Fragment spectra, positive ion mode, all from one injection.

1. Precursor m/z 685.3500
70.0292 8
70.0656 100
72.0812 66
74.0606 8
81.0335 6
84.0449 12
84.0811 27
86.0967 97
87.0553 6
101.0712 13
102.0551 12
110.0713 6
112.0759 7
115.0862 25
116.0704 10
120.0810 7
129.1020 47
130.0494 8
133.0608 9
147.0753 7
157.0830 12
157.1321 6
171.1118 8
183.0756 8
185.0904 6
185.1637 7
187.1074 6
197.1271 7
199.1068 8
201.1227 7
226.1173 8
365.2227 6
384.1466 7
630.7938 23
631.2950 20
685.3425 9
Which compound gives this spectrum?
Small ions: 120.0810 C8H10N+, 116.0704 C5H10NO2+, 115.0862 C5H11N2O+, 112.0759 C6H10NO+, 110.0713 C5H8N3+, 102.0551 C4H8NO2+, 101.0712 C4H9N2O+, 87.0553 C3H7N2O+, 86.0967 C5H12N+, 84.0811 C5H10N+, 84.0449 C4H6NO+, 81.0335 C5H5O+, 74.0606 C3H8NO+, 72.0812 C4H10N+, 70.0656 C4H8N+, 70.0292 C3H4NO+. No confident formula. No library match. Retention 507 s.

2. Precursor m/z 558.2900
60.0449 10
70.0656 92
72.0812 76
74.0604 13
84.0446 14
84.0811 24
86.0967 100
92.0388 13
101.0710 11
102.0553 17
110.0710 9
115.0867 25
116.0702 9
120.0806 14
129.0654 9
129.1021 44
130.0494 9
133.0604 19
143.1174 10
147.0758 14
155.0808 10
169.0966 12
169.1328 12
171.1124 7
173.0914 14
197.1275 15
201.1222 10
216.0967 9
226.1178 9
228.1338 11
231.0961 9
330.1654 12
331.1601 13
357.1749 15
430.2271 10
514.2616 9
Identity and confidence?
Small ions: 120.0806 C8H10N+, 116.0702 C5H10NO2+, 115.0867 C5H11N2O+, 110.0710 C5H8N3+, 102.0553 C4H8NO2+, 101.0710 C4H9N2O+, 86.0967 C5H12N+, 84.0811 C5H10N+, 84.0446 C4H6NO+, 74.0604 C3H8NO+, 72.0812 C4H10N+, 70.0656 C4H8N+, 60.0449 C2H6NO+. No confident formula. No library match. Retention 507 s.

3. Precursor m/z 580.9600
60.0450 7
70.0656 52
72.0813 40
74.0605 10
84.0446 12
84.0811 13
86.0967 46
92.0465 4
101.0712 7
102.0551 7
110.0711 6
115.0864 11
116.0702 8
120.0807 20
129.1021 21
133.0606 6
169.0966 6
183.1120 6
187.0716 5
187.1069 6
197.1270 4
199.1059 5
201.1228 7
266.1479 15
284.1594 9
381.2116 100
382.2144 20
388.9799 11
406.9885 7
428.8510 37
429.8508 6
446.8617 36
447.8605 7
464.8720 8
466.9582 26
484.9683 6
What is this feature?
Reads as inorganic or metal-containing ion. A better scan would help confirm this. Retention 508 s.

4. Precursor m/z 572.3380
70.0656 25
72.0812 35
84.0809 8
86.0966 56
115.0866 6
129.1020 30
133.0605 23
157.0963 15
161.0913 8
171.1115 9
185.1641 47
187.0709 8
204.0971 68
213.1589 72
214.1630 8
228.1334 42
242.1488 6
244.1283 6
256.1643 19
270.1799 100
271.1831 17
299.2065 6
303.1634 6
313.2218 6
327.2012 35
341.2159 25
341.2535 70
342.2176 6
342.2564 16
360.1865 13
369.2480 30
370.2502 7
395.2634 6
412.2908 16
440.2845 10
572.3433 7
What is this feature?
Small ions: 115.0866 C5H11N2O+, 86.0966 C5H12N+, 84.0809 C5H10N+, 72.0812 C4H10N+, 70.0656 C4H8N+. No confident formula. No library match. Retention 508 s.

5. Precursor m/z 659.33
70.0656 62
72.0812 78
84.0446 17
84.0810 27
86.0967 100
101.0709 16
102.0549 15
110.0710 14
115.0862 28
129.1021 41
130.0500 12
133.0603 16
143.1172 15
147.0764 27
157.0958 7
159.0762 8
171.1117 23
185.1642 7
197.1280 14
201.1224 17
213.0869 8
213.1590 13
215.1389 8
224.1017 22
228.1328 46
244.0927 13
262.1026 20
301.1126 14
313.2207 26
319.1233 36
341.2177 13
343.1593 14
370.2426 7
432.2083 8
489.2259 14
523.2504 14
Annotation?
Small ions: 159.0762 C6H11N2O3+, 147.0764 C5H11N2O3+, 130.0500 C5H8NO3+, 115.0862 C5H11N2O+, 110.0710 C5H8N3+, 102.0549 C4H8NO2+, 101.0709 C4H9N2O+, 86.0967 C5H12N+, 84.0810 C5H10N+, 84.0446 C4H6NO+, 72.0812 C4H10N+, 70.0656 C4H8N+. No confident formula. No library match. Retention 509 s.

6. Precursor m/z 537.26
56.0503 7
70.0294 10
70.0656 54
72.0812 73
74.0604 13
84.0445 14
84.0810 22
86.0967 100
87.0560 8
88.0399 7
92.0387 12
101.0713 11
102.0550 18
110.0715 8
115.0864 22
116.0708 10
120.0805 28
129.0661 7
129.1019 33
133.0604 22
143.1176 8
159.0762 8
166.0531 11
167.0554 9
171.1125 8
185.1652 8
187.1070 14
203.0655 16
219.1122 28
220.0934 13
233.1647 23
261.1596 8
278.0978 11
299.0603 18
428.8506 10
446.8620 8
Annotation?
Small ions: 159.0762 C6H11N2O3+, 129.0661 C5H9N2O2+, 120.0805 C8H10N+, 116.0708 C5H10NO2+, 115.0864 C5H11N2O+, 110.0715 C5H8N3+, 102.0550 C4H8NO2+, 101.0713 C4H9N2O+, 88.0399 C3H6NO2+, 87.0560 C3H7N2O+, 86.0967 C5H12N+, 84.0810 C5H10N+, 84.0445 C4H6NO+, 74.0604 C3H8NO+, 72.0812 C4H10N+, 70.0656 C4H8N+, 70.0294 C3H4NO+, 56.0503 C3H6N+. No confident formula. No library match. Retention 509 s.

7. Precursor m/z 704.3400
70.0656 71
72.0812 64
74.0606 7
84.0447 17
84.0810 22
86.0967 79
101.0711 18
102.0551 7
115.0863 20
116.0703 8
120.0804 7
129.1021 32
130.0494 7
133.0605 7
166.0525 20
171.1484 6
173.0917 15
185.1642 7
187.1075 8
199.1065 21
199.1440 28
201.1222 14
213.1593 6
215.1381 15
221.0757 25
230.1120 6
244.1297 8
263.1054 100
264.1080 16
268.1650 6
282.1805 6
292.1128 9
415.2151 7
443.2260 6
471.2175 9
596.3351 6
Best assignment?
Small ions: 120.0804 C8H10N+, 116.0703 C5H10NO2+, 115.0863 C5H11N2O+, 102.0551 C4H8NO2+, 101.0711 C4H9N2O+, 86.0967 C5H12N+, 84.0810 C5H10N+, 84.0447 C4H6NO+, 74.0606 C3H8NO+, 72.0812 C4H10N+, 70.0656 C4H8N+. No confident formula. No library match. Retention 510 s.

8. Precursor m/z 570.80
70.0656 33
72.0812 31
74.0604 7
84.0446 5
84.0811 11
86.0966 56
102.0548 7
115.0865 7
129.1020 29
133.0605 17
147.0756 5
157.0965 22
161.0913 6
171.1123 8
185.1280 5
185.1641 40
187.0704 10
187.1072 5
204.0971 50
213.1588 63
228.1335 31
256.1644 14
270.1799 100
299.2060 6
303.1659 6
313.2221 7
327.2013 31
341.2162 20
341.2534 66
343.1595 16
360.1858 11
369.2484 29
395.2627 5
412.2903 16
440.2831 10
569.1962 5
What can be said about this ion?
Small ions: 115.0865 C5H11N2O+, 102.0548 C4H8NO2+, 86.0966 C5H12N+, 84.0811 C5H10N+, 84.0446 C4H6NO+, 74.0604 C3H8NO+, 72.0812 C4H10N+, 70.0656 C4H8N+. No confident formula. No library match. Retention 511 s.

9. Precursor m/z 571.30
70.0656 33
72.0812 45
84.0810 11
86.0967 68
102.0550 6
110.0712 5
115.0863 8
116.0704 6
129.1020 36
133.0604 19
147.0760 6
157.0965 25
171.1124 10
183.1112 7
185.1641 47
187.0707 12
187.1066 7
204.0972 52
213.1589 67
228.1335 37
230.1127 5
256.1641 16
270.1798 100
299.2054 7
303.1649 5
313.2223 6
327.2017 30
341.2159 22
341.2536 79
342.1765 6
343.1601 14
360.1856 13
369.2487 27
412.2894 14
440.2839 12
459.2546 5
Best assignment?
Small ions: 116.0704 C5H10NO2+, 115.0863 C5H11N2O+, 110.0712 C5H8N3+, 102.0550 C4H8NO2+, 86.0967 C5H12N+, 84.0810 C5H10N+, 72.0812 C4H10N+, 70.0656 C4H8N+. No confident formula. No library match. Retention 511 s.

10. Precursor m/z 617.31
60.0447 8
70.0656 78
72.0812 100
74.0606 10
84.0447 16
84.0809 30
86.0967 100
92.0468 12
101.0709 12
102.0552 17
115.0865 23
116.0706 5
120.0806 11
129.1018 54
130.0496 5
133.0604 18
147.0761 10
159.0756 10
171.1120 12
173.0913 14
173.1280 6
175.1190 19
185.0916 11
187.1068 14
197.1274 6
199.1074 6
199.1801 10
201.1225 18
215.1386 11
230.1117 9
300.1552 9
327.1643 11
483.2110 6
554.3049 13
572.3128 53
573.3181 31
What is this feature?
Small ions: 147.0761 C5H11N2O3+, 130.0496 C5H8NO3+, 120.0806 C8H10N+, 116.0706 C5H10NO2+, 115.0865 C5H11N2O+, 102.0552 C4H8NO2+, 101.0709 C4H9N2O+, 86.0967 C5H12N+, 84.0809 C5H10N+, 84.0447 C4H6NO+, 74.0606 C3H8NO+, 72.0812 C4H10N+, 70.0656 C4H8N+, 60.0447 C2H6NO+. No confident formula. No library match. Retention 512 s.

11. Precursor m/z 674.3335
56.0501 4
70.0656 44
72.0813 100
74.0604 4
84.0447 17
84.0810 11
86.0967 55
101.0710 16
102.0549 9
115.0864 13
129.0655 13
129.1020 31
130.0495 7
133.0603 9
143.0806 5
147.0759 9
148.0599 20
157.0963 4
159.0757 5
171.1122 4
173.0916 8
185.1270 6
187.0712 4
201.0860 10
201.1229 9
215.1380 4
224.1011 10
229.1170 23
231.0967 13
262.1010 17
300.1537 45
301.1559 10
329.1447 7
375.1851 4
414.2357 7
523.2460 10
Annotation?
Small ions: 130.0495 C5H8NO3+, 129.0655 C5H9N2O2+, 115.0864 C5H11N2O+, 102.0549 C4H8NO2+, 101.0710 C4H9N2O+, 86.0967 C5H12N+, 84.0810 C5H10N+, 84.0447 C4H6NO+, 72.0813 C4H10N+, 70.0656 C4H8N+. No confident formula. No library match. Retention 513 s.

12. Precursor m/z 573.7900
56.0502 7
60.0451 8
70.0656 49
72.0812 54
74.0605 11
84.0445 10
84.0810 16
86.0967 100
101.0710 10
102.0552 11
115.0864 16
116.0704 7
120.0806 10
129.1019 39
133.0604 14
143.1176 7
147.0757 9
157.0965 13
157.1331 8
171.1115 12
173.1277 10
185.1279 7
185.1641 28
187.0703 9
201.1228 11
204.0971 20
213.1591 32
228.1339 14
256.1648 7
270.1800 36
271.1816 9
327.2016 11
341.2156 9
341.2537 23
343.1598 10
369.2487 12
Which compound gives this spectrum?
Small ions: 120.0806 C8H10N+, 116.0704 C5H10NO2+, 115.0864 C5H11N2O+, 102.0552 C4H8NO2+, 101.0710 C4H9N2O+, 86.0967 C5H12N+, 84.0810 C5H10N+, 84.0445 C4H6NO+, 74.0605 C3H8NO+, 72.0812 C4H10N+, 70.0656 C4H8N+, 60.0451 C2H6NO+, 56.0502 C3H6N+. No confident formula. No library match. Retention 513 s.

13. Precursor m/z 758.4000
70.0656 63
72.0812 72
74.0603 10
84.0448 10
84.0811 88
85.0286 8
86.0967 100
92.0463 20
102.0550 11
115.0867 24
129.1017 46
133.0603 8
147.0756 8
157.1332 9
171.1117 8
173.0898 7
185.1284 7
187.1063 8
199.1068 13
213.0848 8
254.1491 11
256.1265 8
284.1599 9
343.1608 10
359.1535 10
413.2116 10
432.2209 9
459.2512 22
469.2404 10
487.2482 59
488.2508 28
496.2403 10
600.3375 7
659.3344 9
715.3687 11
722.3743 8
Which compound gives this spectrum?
Small ions: 115.0867 C5H11N2O+, 102.0550 C4H8NO2+, 86.0967 C5H12N+, 85.0286 C4H5O2+, 84.0811 C5H10N+, 84.0448 C4H6NO+, 74.0603 C3H8NO+, 72.0812 C4H10N+, 70.0656 C4H8N+. No confident formula. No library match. Retention 515 s.

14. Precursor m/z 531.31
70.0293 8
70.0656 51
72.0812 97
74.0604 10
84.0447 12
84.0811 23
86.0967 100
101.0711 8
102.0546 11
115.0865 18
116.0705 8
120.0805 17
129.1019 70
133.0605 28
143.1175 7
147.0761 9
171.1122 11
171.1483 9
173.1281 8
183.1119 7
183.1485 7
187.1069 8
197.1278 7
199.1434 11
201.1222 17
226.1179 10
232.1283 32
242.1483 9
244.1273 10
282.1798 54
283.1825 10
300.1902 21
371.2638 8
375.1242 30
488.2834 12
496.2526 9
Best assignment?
Small ions: 147.0761 C5H11N2O3+, 120.0805 C8H10N+, 116.0705 C5H10NO2+, 115.0865 C5H11N2O+, 102.0546 C4H8NO2+, 101.0711 C4H9N2O+, 86.0967 C5H12N+, 84.0811 C5H10N+, 84.0447 C4H6NO+, 74.0604 C3H8NO+, 72.0812 C4H10N+, 70.0656 C4H8N+, 70.0293 C3H4NO+. No confident formula. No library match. Retention 515 s.

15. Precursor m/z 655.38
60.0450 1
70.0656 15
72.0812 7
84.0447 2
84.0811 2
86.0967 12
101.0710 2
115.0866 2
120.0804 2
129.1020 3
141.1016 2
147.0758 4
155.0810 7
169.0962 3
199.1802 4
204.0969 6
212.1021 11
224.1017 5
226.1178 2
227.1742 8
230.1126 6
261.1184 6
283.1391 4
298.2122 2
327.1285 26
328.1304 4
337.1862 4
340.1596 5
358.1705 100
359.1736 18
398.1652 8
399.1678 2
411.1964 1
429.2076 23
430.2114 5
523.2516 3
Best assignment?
Small ions: 86.0967 C5H12N+, 72.0812 C4H10N+, 70.0656 C4H8N+. No confident formula. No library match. Retention 515 s.

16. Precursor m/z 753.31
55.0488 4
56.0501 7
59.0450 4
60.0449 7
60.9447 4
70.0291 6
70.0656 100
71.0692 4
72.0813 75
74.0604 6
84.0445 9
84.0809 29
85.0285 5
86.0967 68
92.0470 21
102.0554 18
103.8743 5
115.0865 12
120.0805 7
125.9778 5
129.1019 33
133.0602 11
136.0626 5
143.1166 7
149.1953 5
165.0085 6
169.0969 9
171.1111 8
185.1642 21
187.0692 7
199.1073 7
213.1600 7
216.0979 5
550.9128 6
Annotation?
Small ions: 120.0805 C8H10N+, 115.0865 C5H11N2O+, 102.0554 C4H8NO2+, 86.0967 C5H12N+, 85.0285 C4H5O2+, 84.0809 C5H10N+, 84.0445 C4H6NO+, 74.0604 C3H8NO+, 72.0813 C4H10N+, 70.0656 C4H8N+, 70.0291 C3H4NO+, 60.0449 C2H6NO+, 56.0501 C3H6N+. No confident formula. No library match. Retention 516 s.

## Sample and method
Organism: Nostoc punctiforme
Acquired on: Q Exactive
Preparation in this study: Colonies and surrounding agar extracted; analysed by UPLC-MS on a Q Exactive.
Extract: agar surrounding colonies
Strain: ATCC 29133 (PCC 73102)
Genotype: pks2 knockout
Study: Nostoc punctiforme ATCC 29133
